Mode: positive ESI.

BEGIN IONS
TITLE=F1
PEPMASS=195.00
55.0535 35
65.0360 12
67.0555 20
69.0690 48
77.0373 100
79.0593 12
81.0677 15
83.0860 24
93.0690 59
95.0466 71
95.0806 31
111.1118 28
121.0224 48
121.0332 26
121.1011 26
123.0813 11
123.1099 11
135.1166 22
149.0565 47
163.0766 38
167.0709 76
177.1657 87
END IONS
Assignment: Unassigned. Eluted at 929 s.

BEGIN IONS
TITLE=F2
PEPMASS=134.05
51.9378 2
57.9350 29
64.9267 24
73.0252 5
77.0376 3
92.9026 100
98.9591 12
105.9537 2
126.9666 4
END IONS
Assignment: Reads as inorganic or metal-containing ion. Eluted at 927 s.

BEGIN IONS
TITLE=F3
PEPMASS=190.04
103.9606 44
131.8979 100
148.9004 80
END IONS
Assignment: Reads as inorganic or metal-containing ion. A better scan would help confirm this. Eluted at 918 s.

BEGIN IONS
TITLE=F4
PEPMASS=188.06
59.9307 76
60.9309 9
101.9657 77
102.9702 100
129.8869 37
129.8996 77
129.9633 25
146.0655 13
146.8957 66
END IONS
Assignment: Reads as inorganic or metal-containing ion. A better scan would help confirm this. Eluted at 929 s.

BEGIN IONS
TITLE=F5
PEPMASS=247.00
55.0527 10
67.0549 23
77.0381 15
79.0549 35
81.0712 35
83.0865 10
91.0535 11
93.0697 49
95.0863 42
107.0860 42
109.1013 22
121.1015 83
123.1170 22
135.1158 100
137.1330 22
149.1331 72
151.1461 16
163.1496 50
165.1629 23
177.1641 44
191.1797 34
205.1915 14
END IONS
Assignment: Reads as inorganic or metal-containing ion. A better scan would help confirm this. Eluted at 934 s.

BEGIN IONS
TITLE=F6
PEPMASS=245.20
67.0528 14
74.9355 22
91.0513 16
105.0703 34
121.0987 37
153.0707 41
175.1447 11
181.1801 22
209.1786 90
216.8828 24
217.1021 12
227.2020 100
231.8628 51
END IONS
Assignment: Reads as inorganic or metal-containing ion. A better scan would help confirm this. Eluted at 922 s.

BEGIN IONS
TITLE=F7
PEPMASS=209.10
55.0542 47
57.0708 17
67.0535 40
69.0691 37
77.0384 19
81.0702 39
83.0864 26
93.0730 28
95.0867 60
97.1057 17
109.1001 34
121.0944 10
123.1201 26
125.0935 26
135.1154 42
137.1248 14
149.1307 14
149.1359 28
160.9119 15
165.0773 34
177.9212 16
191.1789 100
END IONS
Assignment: Reads as inorganic or metal-containing ion. A better scan would help confirm this. Eluted at 914 s.

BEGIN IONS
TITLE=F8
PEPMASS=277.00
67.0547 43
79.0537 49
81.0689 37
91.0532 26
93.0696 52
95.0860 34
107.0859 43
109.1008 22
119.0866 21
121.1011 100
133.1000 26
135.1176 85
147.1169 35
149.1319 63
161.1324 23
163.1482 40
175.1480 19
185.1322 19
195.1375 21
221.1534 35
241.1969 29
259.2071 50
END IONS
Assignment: No confident match or formula. Eluted at 924 s.

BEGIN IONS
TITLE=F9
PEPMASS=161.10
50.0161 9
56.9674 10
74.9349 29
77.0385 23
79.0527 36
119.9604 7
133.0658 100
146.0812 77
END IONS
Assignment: Not annotated. The spectrum may be mixed. Eluted at 914 s.

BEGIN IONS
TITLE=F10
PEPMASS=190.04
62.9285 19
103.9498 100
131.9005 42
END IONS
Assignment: Reads as inorganic or metal-containing ion. A better scan would help confirm this. Eluted at 910 s.

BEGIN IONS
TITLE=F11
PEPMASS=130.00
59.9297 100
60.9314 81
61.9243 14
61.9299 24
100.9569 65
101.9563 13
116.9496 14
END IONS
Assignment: Reads as inorganic or metal-containing ion. Eluted at 912 s.

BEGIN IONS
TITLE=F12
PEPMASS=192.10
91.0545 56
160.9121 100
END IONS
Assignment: Reads as inorganic or metal-containing ion. A better scan would help confirm this. Eluted at 911 s.

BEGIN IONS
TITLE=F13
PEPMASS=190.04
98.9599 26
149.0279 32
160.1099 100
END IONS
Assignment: Reads as inorganic or metal-containing ion. A better scan would help confirm this. Eluted at 920 s.

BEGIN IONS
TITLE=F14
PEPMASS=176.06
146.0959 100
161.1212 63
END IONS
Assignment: Reads as inorganic or metal-containing ion. A better scan would help confirm this. Eluted at 927 s.

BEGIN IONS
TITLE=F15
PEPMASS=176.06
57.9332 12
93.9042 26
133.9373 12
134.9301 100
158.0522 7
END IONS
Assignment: Reads as inorganic or metal-containing ion. A better scan would help confirm this. Eluted at 939 s.

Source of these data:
Source: Mus musculus
MS platform: ABI Sciex 5600 TripleTOF
Preparation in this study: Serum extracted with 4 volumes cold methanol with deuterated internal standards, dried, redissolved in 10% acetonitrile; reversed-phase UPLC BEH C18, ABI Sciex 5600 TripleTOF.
Sample: material: serum; treatment: untreated control; genotype: wild type; chromatography: Reversed phase; ACQUITY UPLC BEH C18 (100 x 2.1mm,1.7um)
Project: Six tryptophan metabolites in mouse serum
